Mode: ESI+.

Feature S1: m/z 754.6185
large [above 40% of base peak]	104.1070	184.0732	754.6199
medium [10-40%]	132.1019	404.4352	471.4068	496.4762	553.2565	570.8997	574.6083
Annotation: Low-mass fragments fit 132.1019 C6H14NO2+, 104.1070 C5H14NO+. Often a marker: 104.1070 (choline); isomers are possible. No confident formula. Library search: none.
